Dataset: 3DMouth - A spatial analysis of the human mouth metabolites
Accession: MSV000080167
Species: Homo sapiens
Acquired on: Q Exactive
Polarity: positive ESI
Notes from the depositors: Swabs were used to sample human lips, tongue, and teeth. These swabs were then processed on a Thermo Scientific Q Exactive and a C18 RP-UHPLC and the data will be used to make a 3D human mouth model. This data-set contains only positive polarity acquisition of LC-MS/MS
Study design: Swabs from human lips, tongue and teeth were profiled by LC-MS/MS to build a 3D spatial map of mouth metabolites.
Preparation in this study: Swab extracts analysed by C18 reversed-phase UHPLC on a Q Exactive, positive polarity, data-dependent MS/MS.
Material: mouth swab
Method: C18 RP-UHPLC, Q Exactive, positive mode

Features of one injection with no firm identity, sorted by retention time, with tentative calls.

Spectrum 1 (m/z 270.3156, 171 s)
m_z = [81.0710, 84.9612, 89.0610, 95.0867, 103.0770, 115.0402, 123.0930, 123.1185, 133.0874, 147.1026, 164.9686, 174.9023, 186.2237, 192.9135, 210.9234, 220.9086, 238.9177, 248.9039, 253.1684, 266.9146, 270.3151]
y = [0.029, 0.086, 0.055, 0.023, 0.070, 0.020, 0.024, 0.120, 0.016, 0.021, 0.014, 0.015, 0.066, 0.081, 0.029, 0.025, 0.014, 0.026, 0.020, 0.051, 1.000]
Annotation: Ion formula probably C18H40N+. This scan alone may not settle the call.

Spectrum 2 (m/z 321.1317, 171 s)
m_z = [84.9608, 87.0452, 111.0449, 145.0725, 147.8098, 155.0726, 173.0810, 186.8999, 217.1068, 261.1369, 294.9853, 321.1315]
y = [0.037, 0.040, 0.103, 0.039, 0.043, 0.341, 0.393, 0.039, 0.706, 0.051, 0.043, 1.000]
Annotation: Small ions: 87.0452 C4H7O2+. No confident formula. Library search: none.

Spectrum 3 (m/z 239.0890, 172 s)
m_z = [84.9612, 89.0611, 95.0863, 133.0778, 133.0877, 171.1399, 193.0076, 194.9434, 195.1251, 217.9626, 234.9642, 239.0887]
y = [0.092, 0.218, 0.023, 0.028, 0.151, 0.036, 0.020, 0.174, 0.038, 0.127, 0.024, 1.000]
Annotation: Ion formula C10H16NaO5+; adduct and structure open. Another ion of the same compound would help confirm this.

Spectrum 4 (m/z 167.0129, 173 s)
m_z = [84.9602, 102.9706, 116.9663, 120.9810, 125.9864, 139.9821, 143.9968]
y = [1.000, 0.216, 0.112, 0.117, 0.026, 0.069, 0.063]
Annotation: Reads as inorganic or metal-containing ion. Estimated probability 0.80.

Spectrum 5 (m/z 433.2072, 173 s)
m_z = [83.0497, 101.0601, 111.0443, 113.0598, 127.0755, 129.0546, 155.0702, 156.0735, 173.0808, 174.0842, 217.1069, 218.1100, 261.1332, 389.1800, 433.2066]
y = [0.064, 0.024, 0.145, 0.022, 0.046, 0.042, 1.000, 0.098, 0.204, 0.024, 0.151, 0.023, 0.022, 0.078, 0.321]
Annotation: Tentatively 1,4,7,14,17,20-hexaoxacyclohexacosane-8,13,21,26-tetrone, O=C1CCCCC(=O)OCCOCCOC(=O)CCCCC(=O)OCCOCCO1 (C20H32O10, [M+H]+). Class: Carboxylic acids and derivatives. Estimated probability 0.67.
Peaks:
83.0497 = C5H7O+
111.0443 = C6H7O2+
127.0755 = C7H11O2+
129.0546 = C6H9O3+
155.0702 = C8H11O3+
173.0808 = C8H13O4+
217.1069 = C10H17O5+
389.1800 = C18H29O9+ (loss of C2H4O)
433.2066 = C20H33O10+ precursor
Candidates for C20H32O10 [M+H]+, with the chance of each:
1,4,7,14,17,20-hexaoxacyclohexacosane-8,13,21,26-tetrone, O=C1CCCCC(=O)OCCOCCOC(=O)CCCCC(=O)OCCOCCO1, p=67%
not listed, p=33%

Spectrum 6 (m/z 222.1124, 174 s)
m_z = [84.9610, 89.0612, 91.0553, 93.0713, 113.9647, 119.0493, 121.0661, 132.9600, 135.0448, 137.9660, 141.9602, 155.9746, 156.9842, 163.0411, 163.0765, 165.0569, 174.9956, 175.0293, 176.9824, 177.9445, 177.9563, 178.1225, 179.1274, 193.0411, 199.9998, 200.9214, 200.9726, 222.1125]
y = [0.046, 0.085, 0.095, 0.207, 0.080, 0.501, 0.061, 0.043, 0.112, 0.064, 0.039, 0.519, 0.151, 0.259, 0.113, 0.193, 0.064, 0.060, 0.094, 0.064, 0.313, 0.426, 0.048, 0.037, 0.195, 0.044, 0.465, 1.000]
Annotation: Ion formula C12H16NO3+; adduct and structure open.

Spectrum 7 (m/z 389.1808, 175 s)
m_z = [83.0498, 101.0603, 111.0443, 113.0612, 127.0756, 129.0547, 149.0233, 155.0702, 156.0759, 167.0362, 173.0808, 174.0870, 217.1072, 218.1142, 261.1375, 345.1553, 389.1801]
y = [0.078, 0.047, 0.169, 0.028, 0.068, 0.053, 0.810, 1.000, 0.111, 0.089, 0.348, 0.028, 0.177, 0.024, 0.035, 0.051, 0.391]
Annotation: Tentatively 1,4,7,14,17-pentaoxacyclotricosane-8,13,18,23-tetrone, O=C1CCCCC(=O)OCCOC(=O)CCCCC(=O)OCCOCCO1 (C18H28O9, [M+H]+). Estimated probability 0.65.
Peaks:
83.0498 = C5H7O+
101.0603 = C5H9O2+
111.0443 = C6H7O2+
127.0756 = C7H11O2+
129.0547 = C6H9O3+
149.0233 = C8H5O3+
155.0702 = C8H11O3+
173.0808 = C8H13O4+
217.1072 = C10H17O5+
345.1553 = C16H25O8+ (loss of C2H4O)
389.1801 = C18H29O9+ precursor
Candidates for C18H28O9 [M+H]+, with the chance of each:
1,4,7,14,17-pentaoxacyclotricosane-8,13,18,23-tetrone, O=C1CCCCC(=O)OCCOC(=O)CCCCC(=O)OCCOCCO1, p=65%
not listed, p=35%

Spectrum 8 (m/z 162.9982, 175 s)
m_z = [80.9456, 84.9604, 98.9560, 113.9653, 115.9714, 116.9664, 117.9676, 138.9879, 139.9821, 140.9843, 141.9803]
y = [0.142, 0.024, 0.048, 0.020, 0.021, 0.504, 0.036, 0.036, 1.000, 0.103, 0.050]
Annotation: Reads as inorganic or metal-containing ion. Estimated probability 0.80.

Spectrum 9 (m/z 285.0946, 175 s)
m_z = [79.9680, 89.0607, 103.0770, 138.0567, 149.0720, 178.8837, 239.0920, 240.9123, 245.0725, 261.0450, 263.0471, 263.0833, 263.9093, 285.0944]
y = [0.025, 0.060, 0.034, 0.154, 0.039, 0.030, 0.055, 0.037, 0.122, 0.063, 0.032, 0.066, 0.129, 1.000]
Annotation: Ion formula probably C11H18NaO7+. Another ion of the same compound would help confirm this.

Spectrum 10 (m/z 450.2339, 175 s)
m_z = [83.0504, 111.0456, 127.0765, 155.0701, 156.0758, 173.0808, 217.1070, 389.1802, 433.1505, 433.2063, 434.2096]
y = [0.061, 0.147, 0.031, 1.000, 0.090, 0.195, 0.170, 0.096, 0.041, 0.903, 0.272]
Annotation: [M+NH4]+ of C20H32O10, probably 1,4,7,14,17,20-hexaoxacyclohexacosane-8,13,21,26-tetrone, O=C1CCCCC(=O)OCCOCCOC(=O)CCCCC(=O)OCCOCCO1. Estimated probability 0.74.
Peaks:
83.0504 = C5H7O+
111.0456 = C6H7O2+
155.0701 = C8H11O3+
173.0808 = C8H13O4+
217.1070 = C10H17O5+
389.1802 = C18H29O9+ (loss of C2H7NO)
433.2063 = C20H33O10+ (loss of NH3)
Candidates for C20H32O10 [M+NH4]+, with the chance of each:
1,4,7,14,17,20-hexaoxacyclohexacosane-8,13,21,26-tetrone, O=C1CCCCC(=O)OCCOCCOC(=O)CCCCC(=O)OCCOCCO1, p=74%
not listed, p=26%

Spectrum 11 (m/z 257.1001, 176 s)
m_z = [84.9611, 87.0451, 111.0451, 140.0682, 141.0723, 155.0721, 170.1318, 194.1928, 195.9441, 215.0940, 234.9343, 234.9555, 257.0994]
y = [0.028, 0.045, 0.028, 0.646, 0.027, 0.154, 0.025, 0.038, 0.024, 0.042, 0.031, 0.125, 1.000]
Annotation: Ion formula C10H18NaO6+; adduct and structure open. Another ion of the same compound would help confirm this.

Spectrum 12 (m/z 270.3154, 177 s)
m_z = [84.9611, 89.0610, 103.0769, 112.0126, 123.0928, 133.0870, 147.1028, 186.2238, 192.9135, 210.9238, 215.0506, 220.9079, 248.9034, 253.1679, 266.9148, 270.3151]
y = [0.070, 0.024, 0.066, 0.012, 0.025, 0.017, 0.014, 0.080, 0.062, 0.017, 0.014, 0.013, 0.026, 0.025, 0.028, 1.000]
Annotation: Ion formula probably C18H40N+.

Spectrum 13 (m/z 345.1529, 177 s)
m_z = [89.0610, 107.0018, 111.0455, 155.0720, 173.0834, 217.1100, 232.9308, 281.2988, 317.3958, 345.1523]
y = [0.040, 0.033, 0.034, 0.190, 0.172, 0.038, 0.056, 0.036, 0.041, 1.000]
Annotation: Small ions: 111.0455 C6H7O2+, 89.0610 C4H9O2+. Possible markers: 89.0610 (polyethylene glycol unit). No confident formula. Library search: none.

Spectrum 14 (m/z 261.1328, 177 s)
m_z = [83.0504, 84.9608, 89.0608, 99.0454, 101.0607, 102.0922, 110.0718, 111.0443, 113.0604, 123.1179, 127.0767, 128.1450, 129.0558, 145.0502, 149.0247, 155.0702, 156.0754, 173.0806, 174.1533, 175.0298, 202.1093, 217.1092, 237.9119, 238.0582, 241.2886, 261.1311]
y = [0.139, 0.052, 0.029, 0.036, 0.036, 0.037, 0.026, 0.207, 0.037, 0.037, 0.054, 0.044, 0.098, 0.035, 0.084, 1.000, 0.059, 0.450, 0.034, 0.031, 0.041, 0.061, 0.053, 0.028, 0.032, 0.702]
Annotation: Likely magnesium adduct ion: MgC12H19N3O2+. Estimated probability 0.65.

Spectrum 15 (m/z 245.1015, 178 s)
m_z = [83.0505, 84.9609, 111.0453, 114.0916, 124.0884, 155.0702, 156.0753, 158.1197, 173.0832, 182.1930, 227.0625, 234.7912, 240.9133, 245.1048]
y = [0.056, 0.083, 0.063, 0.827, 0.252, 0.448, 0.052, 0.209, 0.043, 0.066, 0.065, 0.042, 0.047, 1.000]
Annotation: Small ions: 111.0453 C6H7O2+, 83.0505 C5H7O+. No confident formula. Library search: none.

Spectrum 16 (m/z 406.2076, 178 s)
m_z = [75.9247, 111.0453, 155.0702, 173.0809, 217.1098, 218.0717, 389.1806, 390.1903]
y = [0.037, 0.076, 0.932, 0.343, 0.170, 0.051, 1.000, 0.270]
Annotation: [M+NH4]+ of C18H28O9; a weak lead is 1,4,7,14,17-pentaoxacyclotricosane-8,13,18,23-tetrone, O=C1CCCCC(=O)OCCOC(=O)CCCCC(=O)OCCOCCO1 or something close to it. Class: Carboxylic acids and derivatives. Estimated probability 0.53.
Peaks:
111.0453 = C6H7O2+
155.0702 = C8H11O3+
173.0809 = C8H13O4+
217.1098 = C10H17O5+
389.1806 = C18H29O9+ (loss of NH3)
390.1903 = C18H30O9+•
Candidates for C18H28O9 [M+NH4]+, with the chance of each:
1,4,7,14,17-pentaoxacyclotricosane-8,13,18,23-tetrone, O=C1CCCCC(=O)OCCOC(=O)CCCCC(=O)OCCOCCO1, p=38%
not listed, p=62%

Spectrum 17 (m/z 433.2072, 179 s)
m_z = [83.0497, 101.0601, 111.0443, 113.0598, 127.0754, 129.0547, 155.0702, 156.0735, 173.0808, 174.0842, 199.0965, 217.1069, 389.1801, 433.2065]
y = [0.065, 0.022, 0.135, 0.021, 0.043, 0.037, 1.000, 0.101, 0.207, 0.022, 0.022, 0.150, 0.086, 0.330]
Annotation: Tentatively 1,4,7,14,17,20-hexaoxacyclohexacosane-8,13,21,26-tetrone, O=C1CCCCC(=O)OCCOCCOC(=O)CCCCC(=O)OCCOCCO1 (C20H32O10, [M+H]+). Class: Carboxylic acids and derivatives. Estimated probability 0.67.
Peaks:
83.0497 = C5H7O+
111.0443 = C6H7O2+
127.0754 = C7H11O2+
155.0702 = C8H11O3+
173.0808 = C8H13O4+
217.1069 = C10H17O5+
389.1801 = C18H29O9+ (loss of C2H4O)
433.2065 = C20H33O10+ precursor
Candidates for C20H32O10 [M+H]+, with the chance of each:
1,4,7,14,17,20-hexaoxacyclohexacosane-8,13,21,26-tetrone, O=C1CCCCC(=O)OCCOCCOC(=O)CCCCC(=O)OCCOCCO1, p=67%
not listed, p=33%

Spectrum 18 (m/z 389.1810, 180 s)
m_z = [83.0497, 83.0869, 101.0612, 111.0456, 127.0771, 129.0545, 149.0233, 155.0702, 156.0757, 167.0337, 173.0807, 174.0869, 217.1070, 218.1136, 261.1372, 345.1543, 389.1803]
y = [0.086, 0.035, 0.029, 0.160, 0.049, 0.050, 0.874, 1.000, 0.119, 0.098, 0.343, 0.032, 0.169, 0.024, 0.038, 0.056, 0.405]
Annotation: Tentatively 1,4,7,14,17-pentaoxacyclotricosane-8,13,18,23-tetrone, O=C1CCCCC(=O)OCCOC(=O)CCCCC(=O)OCCOCCO1 (C18H28O9, [M+H]+). Estimated probability 0.65.
Peaks:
83.0497 = C5H7O+
111.0456 = C6H7O2+
127.0771 = C7H11O2+
129.0545 = C6H9O3+
149.0233 = C8H5O3+
155.0702 = C8H11O3+
167.0337 = C8H7O4+
173.0807 = C8H13O4+
217.1070 = C10H17O5+
345.1543 = C16H25O8+ (loss of C2H4O)
389.1803 = C18H29O9+ precursor
Candidates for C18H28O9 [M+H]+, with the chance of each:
1,4,7,14,17-pentaoxacyclotricosane-8,13,18,23-tetrone, O=C1CCCCC(=O)OCCOC(=O)CCCCC(=O)OCCOCCO1, p=65%
not listed, p=35%

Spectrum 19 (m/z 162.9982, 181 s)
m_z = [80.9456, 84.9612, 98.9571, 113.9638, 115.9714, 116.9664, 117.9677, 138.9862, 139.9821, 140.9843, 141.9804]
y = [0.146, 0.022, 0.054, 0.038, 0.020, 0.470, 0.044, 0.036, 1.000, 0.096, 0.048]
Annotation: Reads as inorganic or metal-containing ion. Estimated probability 0.80.
